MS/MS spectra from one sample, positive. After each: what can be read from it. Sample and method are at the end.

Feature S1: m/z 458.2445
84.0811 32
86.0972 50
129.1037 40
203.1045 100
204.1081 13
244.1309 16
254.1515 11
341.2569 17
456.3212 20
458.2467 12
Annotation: Fragments with one fitting formula: 86.0972 C5H12N+, 84.0811 C5H10N+. Commonly read as 86.0972 (leucine or isoleucine immonium), 84.0811 (lysine or pipecolate immonium), though other structures fit. No confident formula. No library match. Elutes at 1.3 min.

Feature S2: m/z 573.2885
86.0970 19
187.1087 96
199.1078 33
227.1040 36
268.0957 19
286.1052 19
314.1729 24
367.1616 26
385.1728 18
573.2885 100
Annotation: Ion C24H41N6O10+, likely [M+H]+ of C24H40N6O10; structure open. A better scan would help confirm this. Elutes at 1.4 min.
Peak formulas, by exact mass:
86.0970: C5H12N+
187.1087: C8H15N2O3+
199.1078: C9H15N2O3+
286.1052: C11H16N3O6+
314.1729: C14H24N3O5+
385.1728: C16H25N4O7+
573.2885: C24H41N6O10+ precursor

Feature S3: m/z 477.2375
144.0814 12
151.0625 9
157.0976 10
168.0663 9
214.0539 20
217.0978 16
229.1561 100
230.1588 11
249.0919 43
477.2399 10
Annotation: Ion C20H37N4O7S+, likely [M+H]+ of C20H36N4O7S; structure open. Class: Polypeptides. A better scan would help confirm this. Elutes at 1.5 min.
Peak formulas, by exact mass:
144.0814: C10H10N+
151.0625: C6H7N4O+
157.0976: C7H13N2O2+
168.0663: C8H10NO3+
214.0539: C9H12NO3S+
217.0978: C12H13N2O2+
229.1561: C11H21N2O3+
477.2399: C20H37N4O7S+ precursor
Structure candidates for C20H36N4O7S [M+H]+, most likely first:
CCC(C)C(NC(=O)C1CCCN1C(=O)C(CCS(C)=O)NC(=O)C(N)C(C)O)C(=O)O (in silico) (0.07)
CC(C)CC(NC(=O)C1CCCN1C(=O)C(CCS(C)=O)NC(=O)C(N)C(C)O)C(=O)O (in silico) (0.03)
something else (0.90)

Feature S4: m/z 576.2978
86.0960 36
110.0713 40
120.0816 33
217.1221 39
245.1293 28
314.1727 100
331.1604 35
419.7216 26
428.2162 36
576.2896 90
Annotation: Fragments with one fitting formula: 120.0816 C8H10N+, 86.0960 C5H12N+. Commonly read as 120.0816 (phenylalanine immonium), 86.0960 (leucine or isoleucine immonium), though other structures fit. No confident formula. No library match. Elutes at 1.5 min.

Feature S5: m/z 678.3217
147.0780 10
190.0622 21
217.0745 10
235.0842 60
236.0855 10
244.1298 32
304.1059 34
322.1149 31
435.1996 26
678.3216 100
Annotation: Ion C29H44N9O10+, likely [M+H]+ of C29H43N9O10; structure open. Elutes at 1.2 min.
Peak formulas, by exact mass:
190.0622: C9H8N3O2+
217.0745: C12H11NO3+•
678.3216: C29H44N9O10+ precursor

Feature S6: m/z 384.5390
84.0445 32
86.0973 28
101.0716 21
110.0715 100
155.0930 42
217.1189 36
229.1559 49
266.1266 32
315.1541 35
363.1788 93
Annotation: Fragments with one fitting formula: 101.0716 C4H9N2O+, 86.0973 C5H12N+, 84.0445 C4H6NO+. Commonly read as 86.0973 (leucine or isoleucine immonium), 84.0445 (glutamate or glutamine fragment), though other structures fit. No confident formula. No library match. Elutes at 1.6 min.

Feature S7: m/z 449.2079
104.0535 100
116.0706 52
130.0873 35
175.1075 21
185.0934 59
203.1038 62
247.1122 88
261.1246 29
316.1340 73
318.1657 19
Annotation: [M+H]+ of C18H32N4O7S; probably CSCCC(NC(=O)C(NC(=O)C(N)C(C)O)C(C)O)C(=O)N1CCCC1C(=O)O or a near isomer. Class: Carboxylic acids and derivatives. Elutes at 1.4 min.
Peak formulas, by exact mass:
104.0535: C4H10NS+
116.0706: C5H10NO2+
130.0873: C6H12NO2+
175.1075: C7H15N2O3+
185.0934: C8H13N2O3+
203.1038: C8H15N2O4+
247.1122: C10H19N2O3S+
316.1340: C13H22N3O4S+
Structure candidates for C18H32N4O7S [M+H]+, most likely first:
CSCCC(NC(=O)C(NC(=O)C(N)C(C)O)C(C)O)C(=O)N1CCCC1C(=O)O (0.76)
something else (0.24)

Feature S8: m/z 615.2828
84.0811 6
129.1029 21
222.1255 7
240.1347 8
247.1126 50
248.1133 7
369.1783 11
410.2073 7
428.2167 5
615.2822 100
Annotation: Ion C26H43N6O9S+, likely [M+H]+ of C26H42N6O9S; structure open. Elutes at 1.2 min.
Peak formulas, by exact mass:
84.0811: C5H10N+
129.1029: C6H13N2O+
240.1347: C11H18N3O3+
369.1783: C16H25N4O6+
615.2822: C26H43N6O9S+ precursor

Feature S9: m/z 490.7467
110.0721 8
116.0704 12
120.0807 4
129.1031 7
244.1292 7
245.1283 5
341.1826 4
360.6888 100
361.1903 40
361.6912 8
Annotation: Fragments with one fitting formula: 129.1031 C6H13N2O+, 116.0704 C5H10NO2+. No confident formula. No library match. Elutes at 1.6 min.

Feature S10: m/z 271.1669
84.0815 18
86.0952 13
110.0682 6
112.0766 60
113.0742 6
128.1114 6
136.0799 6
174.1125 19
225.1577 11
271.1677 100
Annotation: Best ion formula, uncertain: C13H23N2O4+. Elutes at 1.6 min.
Peak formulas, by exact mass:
84.0815: C5H10N+
112.0766: C6H10NO+
174.1125: C8H16NO3+
271.1677: C13H23N2O4+ precursor

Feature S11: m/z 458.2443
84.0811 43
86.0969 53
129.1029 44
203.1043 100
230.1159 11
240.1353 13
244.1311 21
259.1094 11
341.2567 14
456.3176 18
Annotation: Fragments with one fitting formula: 129.1029 C6H13N2O+, 86.0969 C5H12N+, 84.0811 C5H10N+. Commonly read as 86.0969 (leucine or isoleucine immonium), 84.0811 (lysine or pipecolate immonium), though other structures fit. No confident formula. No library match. Elutes at 1.3 min.

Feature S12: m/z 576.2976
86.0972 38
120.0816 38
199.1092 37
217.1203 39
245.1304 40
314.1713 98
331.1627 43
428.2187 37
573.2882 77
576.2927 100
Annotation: Fragments with one fitting formula: 120.0816 C8H10N+, 86.0972 C5H12N+. Commonly read as 120.0816 (phenylalanine immonium), 86.0972 (leucine or isoleucine immonium), though other structures fit. No confident formula. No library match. Elutes at 1.5 min.

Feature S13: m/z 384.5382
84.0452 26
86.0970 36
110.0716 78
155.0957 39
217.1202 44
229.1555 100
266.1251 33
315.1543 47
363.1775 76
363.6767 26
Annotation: Fragments with one fitting formula: 86.0970 C5H12N+, 84.0452 C4H6NO+. Commonly read as 86.0970 (leucine or isoleucine immonium), 84.0452 (glutamate or glutamine fragment), though other structures fit. No confident formula. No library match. Elutes at 1.5 min.

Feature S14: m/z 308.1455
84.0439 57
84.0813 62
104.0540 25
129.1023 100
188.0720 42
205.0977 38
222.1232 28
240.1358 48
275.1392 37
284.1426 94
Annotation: Fragments with one fitting formula: 84.0813 C5H10N+, 84.0439 C4H6NO+. Commonly read as 84.0813 (lysine or pipecolate immonium), 84.0439 (glutamate or glutamine fragment), though other structures fit. No confident formula. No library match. Elutes at 1.3 min.

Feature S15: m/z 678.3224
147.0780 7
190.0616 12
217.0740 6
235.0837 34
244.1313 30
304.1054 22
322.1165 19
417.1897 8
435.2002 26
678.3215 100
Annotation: Best ion formula, uncertain: C29H44N9O10+. Elutes at 1.2 min.
Peak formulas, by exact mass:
190.0616: C9H8N3O2+
217.0740: C12H11NO3+•
235.0837: C10H11N4O3+
678.3215: C29H44N9O10+ precursor

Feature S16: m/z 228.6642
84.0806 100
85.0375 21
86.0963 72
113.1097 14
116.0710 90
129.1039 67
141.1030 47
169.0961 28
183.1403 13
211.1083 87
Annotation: No confident formula. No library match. Elutes at 1.3 min.

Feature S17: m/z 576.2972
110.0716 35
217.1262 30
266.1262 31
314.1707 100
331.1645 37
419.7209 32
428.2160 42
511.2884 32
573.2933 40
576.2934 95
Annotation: Best ion formula, uncertain: C23H42N7O10+. Another ion of the same compound would help confirm this. Elutes at 1.5 min.
Peak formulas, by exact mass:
110.0716: C5H8N3+
266.1262: C11H16N5O3+
314.1707: C14H24N3O5+
331.1645: C15H25NO7+•
428.2160: C18H30N5O7+
576.2934: C23H42N7O10+ precursor

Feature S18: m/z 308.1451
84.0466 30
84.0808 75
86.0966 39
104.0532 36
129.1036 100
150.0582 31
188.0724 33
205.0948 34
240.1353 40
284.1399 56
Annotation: Fragments with one fitting formula: 129.1036 C6H13N2O+, 86.0966 C5H12N+, 84.0808 C5H10N+. Commonly read as 86.0966 (leucine or isoleucine immonium), 84.0808 (lysine or pipecolate immonium), though other structures fit. No confident formula. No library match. Elutes at 1.3 min.

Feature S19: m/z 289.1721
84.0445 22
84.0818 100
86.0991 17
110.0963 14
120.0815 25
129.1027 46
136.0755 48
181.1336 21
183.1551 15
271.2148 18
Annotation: Fragments with one fitting formula: 120.0815 C8H10N+, 110.0963 C7H12N+, 84.0818 C5H10N+, 84.0445 C4H6NO+. Commonly read as 120.0815 (phenylalanine immonium), 84.0818 (lysine or pipecolate immonium), 84.0445 (glutamate or glutamine fragment), though other structures fit. No confident formula. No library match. Elutes at 1.3 min.

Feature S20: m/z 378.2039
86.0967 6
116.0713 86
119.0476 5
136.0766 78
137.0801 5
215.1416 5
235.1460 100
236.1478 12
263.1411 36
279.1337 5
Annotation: [M+H]+ of C19H27N3O5; probably Tyr-Val-Pro, CC(C)C(NC(=O)C(N)Cc1ccc(O)cc1)C(=O)N1CCCC1C(=O)O or a near isomer. Class: Carboxylic acids and derivatives. Elutes at 1.3 min.
Peak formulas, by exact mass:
86.0967: C5H12N+
116.0713: C5H10NO2+
136.0766: C8H10NO+
235.1460: C13H19N2O2+
263.1411: C14H19N2O3+
279.1337: C14H19N2O4+
Structure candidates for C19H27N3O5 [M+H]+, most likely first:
Tyr-Val-Pro, CC(C)C(NC(=O)C(N)Cc1ccc(O)cc1)C(=O)N1CCCC1C(=O)O (0.70)
Val-Tyr-Pro, CC(C)C(N)C(=O)NC(Cc1ccc(O)cc1)C(=O)N1CCCC1C(=O)O (0.12)
something else (0.18)

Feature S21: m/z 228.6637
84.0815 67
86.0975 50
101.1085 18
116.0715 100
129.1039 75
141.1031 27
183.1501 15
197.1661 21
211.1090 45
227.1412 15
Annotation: No confident formula. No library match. Elutes at 1.4 min.

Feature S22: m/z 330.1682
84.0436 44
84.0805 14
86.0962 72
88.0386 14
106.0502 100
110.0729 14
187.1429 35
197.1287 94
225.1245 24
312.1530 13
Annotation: Best ion formula, uncertain: C14H24N3O6+. Elutes at 1.5 min.
Peak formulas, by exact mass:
84.0436: C4H6NO+
84.0805: C5H10N+
86.0962: C5H12N+
88.0386: C3H6NO2+
106.0502: C3H8NO3+
197.1287: C10H17N2O2+
225.1245: C11H17N2O3+

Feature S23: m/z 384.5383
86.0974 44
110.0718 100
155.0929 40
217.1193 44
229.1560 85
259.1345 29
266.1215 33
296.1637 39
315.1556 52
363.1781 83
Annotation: Fragments with one fitting formula: 86.0974 C5H12N+. Commonly read as 86.0974 (leucine or isoleucine immonium), though other structures fit. No confident formula. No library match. Elutes at 1.5 min.

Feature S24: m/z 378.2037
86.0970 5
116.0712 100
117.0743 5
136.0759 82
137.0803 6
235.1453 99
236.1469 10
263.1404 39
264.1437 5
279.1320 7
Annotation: [M+H]+ of C19H27N3O5; a weak lead is Tyr-Val-Pro, CC(C)C(NC(=O)C(N)Cc1ccc(O)cc1)C(=O)N1CCCC1C(=O)O or something close to it. Class: Carboxylic acids and derivatives. Elutes at 1.3 min.
Peak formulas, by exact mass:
86.0970: C5H12N+
116.0712: C5H10NO2+
136.0759: C8H10NO+
235.1453: C13H19N2O2+
263.1404: C14H19N2O3+
Structure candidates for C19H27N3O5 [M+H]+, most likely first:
Val-Tyr-Pro, CC(C)C(N)C(=O)NC(Cc1ccc(O)cc1)C(=O)N1CCCC1C(=O)O (0.27)
Tyr-Val-Pro, CC(C)C(NC(=O)C(N)Cc1ccc(O)cc1)C(=O)N1CCCC1C(=O)O (0.20)
something else (0.53)

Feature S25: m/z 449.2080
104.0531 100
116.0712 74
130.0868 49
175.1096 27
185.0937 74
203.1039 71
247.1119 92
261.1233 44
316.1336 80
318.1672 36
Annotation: [M+H]+ of C18H32N4O7S; probably CSCCC(NC(=O)C(NC(=O)C(N)C(C)O)C(C)O)C(=O)N1CCCC1C(=O)O or a near isomer. Class: Carboxylic acids and derivatives. Elutes at 1.4 min.
Peak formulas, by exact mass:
104.0531: C4H10NS+
116.0712: C5H10NO2+
130.0868: C6H12NO2+
185.0937: C8H13N2O3+
203.1039: C8H15N2O4+
247.1119: C10H19N2O3S+
316.1336: C13H22N3O4S+
318.1672: C13H24N3O6+
Structure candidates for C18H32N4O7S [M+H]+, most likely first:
CSCCC(NC(=O)C(NC(=O)C(N)C(C)O)C(C)O)C(=O)N1CCCC1C(=O)O (0.76)
something else (0.24)

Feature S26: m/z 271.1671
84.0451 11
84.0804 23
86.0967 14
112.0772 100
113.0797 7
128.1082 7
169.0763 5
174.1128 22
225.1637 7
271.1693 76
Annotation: Fragments with one fitting formula: 128.1082 C7H14NO+, 86.0967 C5H12N+, 84.0804 C5H10N+, 84.0451 C4H6NO+. Commonly read as 84.0804 (lysine or pipecolate immonium), though other structures fit. No confident formula. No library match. Elutes at 1.6 min.

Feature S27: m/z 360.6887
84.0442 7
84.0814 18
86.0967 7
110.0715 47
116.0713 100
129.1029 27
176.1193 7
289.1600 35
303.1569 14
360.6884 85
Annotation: Fragments with one fitting formula: 129.1029 C6H13N2O+, 116.0713 C5H10NO2+, 86.0967 C5H12N+, 84.0814 C5H10N+, 84.0442 C4H6NO+. Commonly read as 84.0814 (lysine or pipecolate immonium), though other structures fit. No confident formula. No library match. Elutes at 1.3 min.

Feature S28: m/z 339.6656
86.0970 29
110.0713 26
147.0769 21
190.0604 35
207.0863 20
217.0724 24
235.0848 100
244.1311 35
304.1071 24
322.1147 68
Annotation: Fragments with one fitting formula: 110.0713 C5H8N3+, 86.0970 C5H12N+. Commonly read as 110.0713 (histidine immonium), 86.0970 (leucine or isoleucine immonium), though other structures fit. No confident formula. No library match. Elutes at 1.6 min.

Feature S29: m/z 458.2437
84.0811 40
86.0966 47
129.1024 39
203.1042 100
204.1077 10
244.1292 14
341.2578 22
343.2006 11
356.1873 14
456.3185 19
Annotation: Fragments with one fitting formula: 86.0966 C5H12N+, 84.0811 C5H10N+. Commonly read as 86.0966 (leucine or isoleucine immonium), 84.0811 (lysine or pipecolate immonium), though other structures fit. No confident formula. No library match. Elutes at 1.3 min.

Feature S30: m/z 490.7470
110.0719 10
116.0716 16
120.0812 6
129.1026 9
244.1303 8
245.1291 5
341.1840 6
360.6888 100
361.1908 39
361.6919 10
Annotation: Fragments with one fitting formula: 120.0812 C8H10N+, 116.0716 C5H10NO2+. No confident formula. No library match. Elutes at 1.6 min.

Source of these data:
Organism: Escherichia coli
Instrument: maXis 4G
Study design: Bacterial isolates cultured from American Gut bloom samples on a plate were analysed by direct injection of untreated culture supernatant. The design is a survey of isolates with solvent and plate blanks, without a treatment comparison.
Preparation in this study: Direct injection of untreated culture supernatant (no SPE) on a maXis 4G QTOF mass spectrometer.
This injection: extract: untreated, no SPE; method: direct injection, maXis 4G; material: culture supernatant; setting: American Gut bloom isolates
Data set: AMG Bloom Attack untreated supernatant
